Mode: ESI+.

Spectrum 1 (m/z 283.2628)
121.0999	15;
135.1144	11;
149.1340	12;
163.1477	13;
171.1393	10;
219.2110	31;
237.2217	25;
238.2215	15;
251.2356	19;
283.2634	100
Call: Ion formula C18H35O2+; adduct and structure open. It comes off at 423 s.

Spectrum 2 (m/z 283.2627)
97.1024	7 C7H13+;
123.1131	6;
135.1170	5 C10H15+;
139.1087	4;
163.1512	5;
167.1403	6;
219.2103	33 C16H27+;
237.2200	54 C16H29O+;
238.2219	13;
283.2629	100 C18H35O2+ precursor
Call: Likely formula C18H34O2 ([M+H]+, ion C18H35O2+). Likely class: Fatty Acyls. It comes off at 425 s.

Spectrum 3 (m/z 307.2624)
95.0852	26 C7H11+;
109.1010	23 C8H13+;
123.1156	19 C9H15+;
137.1312	16 C10H17+;
163.1471	10 C12H19+;
165.1619	7;
243.2119	14 C18H27+;
261.2216	22 C18H29O+;
277.2129	7;
307.2625	100 C20H35O2+ precursor
Call: Tentatively the lipid FA 18:3 ethyl ester (C20H34O2, [M+H]+). It comes off at 426 s.

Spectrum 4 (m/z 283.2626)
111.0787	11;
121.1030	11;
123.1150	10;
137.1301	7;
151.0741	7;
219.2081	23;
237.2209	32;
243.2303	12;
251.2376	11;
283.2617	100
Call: Ion formula C18H35O2+; adduct and structure open. It comes off at 427 s.

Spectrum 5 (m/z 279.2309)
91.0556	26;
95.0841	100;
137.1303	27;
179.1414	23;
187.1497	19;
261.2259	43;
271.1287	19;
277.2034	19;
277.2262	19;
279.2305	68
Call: Ion formula C18H31O2+; adduct and structure open. Possibly formed in the source. Some main peaks are unassigned, so the spectrum may be mixed. It comes off at 427 s.

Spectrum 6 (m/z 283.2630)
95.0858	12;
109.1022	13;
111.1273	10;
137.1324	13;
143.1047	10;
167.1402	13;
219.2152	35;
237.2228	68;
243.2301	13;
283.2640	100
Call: Likely formula C18H34O2 ([M+H]+, ion C18H35O2+). It comes off at 430 s.

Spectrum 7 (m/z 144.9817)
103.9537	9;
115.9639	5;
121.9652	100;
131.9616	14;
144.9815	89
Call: Reads as inorganic or metal-containing ion. It comes off at 432 s.

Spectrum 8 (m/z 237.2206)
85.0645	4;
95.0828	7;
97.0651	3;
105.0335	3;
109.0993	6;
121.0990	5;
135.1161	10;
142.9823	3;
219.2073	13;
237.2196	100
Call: Ion formula C16H29O+; adduct and structure open. Possibly formed in the source. It comes off at 433 s.

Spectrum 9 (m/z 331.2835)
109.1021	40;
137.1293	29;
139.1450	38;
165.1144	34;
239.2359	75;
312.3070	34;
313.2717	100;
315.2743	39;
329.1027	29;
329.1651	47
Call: Tentatively the lipid MG 16:0 (C19H38O4, [M+H]+). It comes off at 436 s.

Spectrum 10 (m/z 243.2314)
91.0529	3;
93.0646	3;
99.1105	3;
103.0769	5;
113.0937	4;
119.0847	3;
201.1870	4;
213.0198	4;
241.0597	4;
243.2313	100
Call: Likely formula C15H30O2 ([M+H]+, ion C15H31O2+). It comes off at 438 s.

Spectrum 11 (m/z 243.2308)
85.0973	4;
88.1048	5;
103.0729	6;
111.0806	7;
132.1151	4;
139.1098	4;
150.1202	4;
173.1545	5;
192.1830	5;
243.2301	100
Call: Likely formula C15H30O2 ([M+H]+, ion C15H31O2+). It comes off at 443 s.

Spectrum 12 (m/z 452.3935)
133.0844	8;
177.1098	4;
239.1488	13 C10H23O6+;
435.3651	100 C24H51O6+;
436.3687	22;
437.3702	6;
452.3958	14 C24H54NO6+ precursor
Call: Ion formula probably C24H54NO6+. This ion alone may not settle the call. It comes off at 445 s.

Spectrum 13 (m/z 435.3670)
133.0891	24;
177.1152	11;
195.1297	9;
197.2252	9 C14H29+;
219.1357	8;
239.1474	100 C10H23O6+;
377.3117	10;
401.2327	17;
415.3709	9;
435.3651	60 C24H51O6+ precursor
Call: Likely formula C24H50O6 ([M+H]+, ion C24H51O6+). It comes off at 446 s.
Structure candidates for C24H50O6 [M+H]+, most likely first: CCCCCCCCCCCCCCOCCOCCOCCOCCOCCO (0.38) | CCCCCCCCOCCOCCOCCOCCOCCOCCCCCC (0.03) | none of these (0.59)

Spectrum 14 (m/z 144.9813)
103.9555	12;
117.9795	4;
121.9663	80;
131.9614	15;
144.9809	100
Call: Reads as inorganic or metal-containing ion. It comes off at 450 s.

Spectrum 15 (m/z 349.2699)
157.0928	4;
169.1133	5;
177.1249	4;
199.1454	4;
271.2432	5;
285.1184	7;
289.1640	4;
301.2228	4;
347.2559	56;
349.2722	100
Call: Ion formula probably C20H38NaO3+. This ion alone may not settle the call. It comes off at 450 s.

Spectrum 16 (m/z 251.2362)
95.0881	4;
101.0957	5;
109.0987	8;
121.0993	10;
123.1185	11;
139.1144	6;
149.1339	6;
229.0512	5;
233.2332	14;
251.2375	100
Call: Ion formula probably C17H31O+. It comes off at 450 s.

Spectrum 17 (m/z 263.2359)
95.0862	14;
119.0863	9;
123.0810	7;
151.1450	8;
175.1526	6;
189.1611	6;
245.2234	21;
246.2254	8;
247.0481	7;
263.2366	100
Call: Ion formula C18H31O+; adduct and structure open. It comes off at 451 s.

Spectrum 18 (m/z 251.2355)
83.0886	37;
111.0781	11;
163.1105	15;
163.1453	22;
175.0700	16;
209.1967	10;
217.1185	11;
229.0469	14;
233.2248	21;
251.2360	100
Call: Ion formula C17H31O+; adduct and structure open. A better scan would help confirm this. It comes off at 454 s.

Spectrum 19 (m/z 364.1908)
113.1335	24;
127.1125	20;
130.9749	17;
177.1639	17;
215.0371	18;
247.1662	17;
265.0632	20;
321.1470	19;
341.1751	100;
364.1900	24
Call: Low-mass fragments fit 127.1125 C8H15O+, 113.1335 C8H17+. It comes off at 454 s.

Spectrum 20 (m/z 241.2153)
95.0855	12 C7H11+;
97.1011	38 C7H13+;
107.0855	28 C8H11+;
135.1124	26;
159.1016	11;
167.0711	11;
167.1479	11;
191.1759	61;
209.1887	99 C14H25O+;
241.2152	100 C15H29O2+ precursor
Call: Likely formula C15H28O2 ([M+H]+, ion C15H29O2+). It comes off at 456 s.

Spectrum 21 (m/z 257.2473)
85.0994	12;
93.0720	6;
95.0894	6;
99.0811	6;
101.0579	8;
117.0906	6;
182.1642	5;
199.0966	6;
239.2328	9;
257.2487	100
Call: Likely formula C16H32O2 ([M+H]+, ion C16H33O2+). It comes off at 457 s.

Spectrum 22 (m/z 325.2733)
121.0993	16;
131.0274	10;
155.1441	12 C10H19O+;
165.1240	12;
233.2221	17;
251.2365	24 C17H31O+;
261.2209	22 C18H29O+;
279.2299	100 C18H31O2+;
280.2328	28;
325.2718	17 C20H37O3+ precursor
Call: Ion formula probably C20H37O3+. It comes off at 457 s.

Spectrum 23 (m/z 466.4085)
133.0848	14;
177.1144	5;
239.1491	18 C10H23O6+;
449.3837	100 C25H53O6+;
450.3830	24;
451.3919	5;
466.4097	18 C25H56NO6+ precursor
Call: [M+NH4]+ of C25H52O6; a weak lead is CCCCCCCCCCCCCCCOCCOCCOCCOCCOCCO or something close to it. Likely class: Organooxygen compounds. It comes off at 464 s.
Structure candidates for C25H52O6 [M+NH4]+, most likely first: CCCCCCCCCCCCCCCOCCOCCOCCOCCOCCO (0.58) | none of these (0.42)

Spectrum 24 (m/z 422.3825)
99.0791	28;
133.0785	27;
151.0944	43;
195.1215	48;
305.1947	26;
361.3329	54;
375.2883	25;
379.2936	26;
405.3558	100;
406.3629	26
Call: Ion formula probably C23H52NO5+. A better scan would help confirm this. It comes off at 467 s.

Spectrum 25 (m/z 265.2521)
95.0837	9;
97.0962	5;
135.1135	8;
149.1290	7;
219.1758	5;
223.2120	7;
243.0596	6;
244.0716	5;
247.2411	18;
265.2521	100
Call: Ion formula C18H33O+; adduct and structure open. It comes off at 469 s.

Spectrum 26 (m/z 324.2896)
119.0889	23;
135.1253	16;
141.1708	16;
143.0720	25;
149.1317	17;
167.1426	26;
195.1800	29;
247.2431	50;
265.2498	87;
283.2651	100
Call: Ion formula probably C20H38NO2+. A better scan would help confirm this. It comes off at 469 s.

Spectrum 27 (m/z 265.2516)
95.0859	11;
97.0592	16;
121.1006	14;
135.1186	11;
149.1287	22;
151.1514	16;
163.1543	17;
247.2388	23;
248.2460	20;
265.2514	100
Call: Ion formula C18H33O+; adduct and structure open. A better scan would help confirm this. It comes off at 471 s.

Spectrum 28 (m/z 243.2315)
115.0781	4;
123.1175	4 C9H15+;
174.0782	5;
215.1998	87 C13H27O2+;
216.2055	8;
233.2093	24;
243.2313	100 C15H31O2+ precursor
Call: Likely formula C15H30O2 ([M+H]+, ion C15H31O2+). Likely class: Fatty Acyls. A better scan would help confirm this. It comes off at 475 s.
Structure candidates for C15H30O2 [M+H]+, most likely first: Methyl tetradecanoate, CCCCCCCCCCCCCC(=O)OC (0.19) | Ethyl tridecanoate, CCCCCCCCCCCCC(=O)OCC (0.07) | propionyl dodecanoate, CCCCCCCCCCCC(=O)OCCC (0.03) | none of these (0.71)

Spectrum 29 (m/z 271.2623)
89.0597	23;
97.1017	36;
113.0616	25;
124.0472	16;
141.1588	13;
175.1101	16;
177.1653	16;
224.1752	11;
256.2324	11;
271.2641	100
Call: Ion formula probably C17H35O2+. It comes off at 476 s.

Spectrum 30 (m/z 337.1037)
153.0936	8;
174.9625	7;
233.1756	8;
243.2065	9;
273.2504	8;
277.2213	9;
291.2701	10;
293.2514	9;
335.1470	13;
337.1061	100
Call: Ion formula probably C18H18NaO5+. A better scan would help confirm this. It comes off at 476 s.

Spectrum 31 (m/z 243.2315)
109.0971	4;
126.1000	4;
142.0159	3;
154.9730	3;
177.1678	4;
185.1149	4;
215.1994	36 C13H27O2+;
216.2047	11;
233.2102	5;
243.2315	100 C15H31O2+ precursor
Call: Ion formula probably C15H31O2+. A better scan would help confirm this. It comes off at 477 s.
Structure candidates for C15H30O2 [M+H]+, most likely first: Ethyl tridecanoate, CCCCCCCCCCCCC(=O)OCC (0.20) | butyl undecanoate, CCCCCCCCCCC(=O)OCCCC (0.09) | Hexyl nonanoate, CCCCCCCCC(=O)OCCCCCC (0.09) | 2-methylpropyl undecanoate, CCCCCCCCCCC(=O)OCC(C)C (0.05) | none of these (0.57)

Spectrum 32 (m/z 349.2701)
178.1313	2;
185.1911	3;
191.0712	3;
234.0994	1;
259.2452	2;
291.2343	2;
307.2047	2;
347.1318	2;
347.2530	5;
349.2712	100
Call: Ion formula probably C22H37O3+. A better scan would help confirm this. It comes off at 480 s.

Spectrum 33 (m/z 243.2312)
89.0592	8;
103.0744	8 C5H11O2+;
131.1058	3 C7H15O2+;
167.1485	6;
175.1093	3;
215.1993	30 C13H27O2+;
225.1438	2;
227.0972	3;
233.1861	5;
243.2306	100 C15H31O2+ precursor
Call: Likely formula C15H30O2 ([M+H]+, ion C15H31O2+). Likely class: Fatty Acyls. It comes off at 481 s.
Structure candidates for C15H30O2 [M+H]+, most likely first: Ethyl tridecanoate, CCCCCCCCCCCCC(=O)OCC (0.26) | Methyl tetradecanoate, CCCCCCCCCCCCCC(=O)OC (0.11) | none of these (0.63)

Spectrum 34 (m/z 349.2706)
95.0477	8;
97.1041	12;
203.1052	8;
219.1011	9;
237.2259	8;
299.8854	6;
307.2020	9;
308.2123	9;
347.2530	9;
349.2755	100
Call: Ion formula probably C22H37O3+. A better scan would help confirm this. It comes off at 481 s.

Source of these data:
Sample origin: Homo sapiens
Instrument: maXis
Preparation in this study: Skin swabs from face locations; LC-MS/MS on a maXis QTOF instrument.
Sample metadata: material: facial skin swab; time: end of washout, week 4; treatment: no cleanser (washout, water only)
Study: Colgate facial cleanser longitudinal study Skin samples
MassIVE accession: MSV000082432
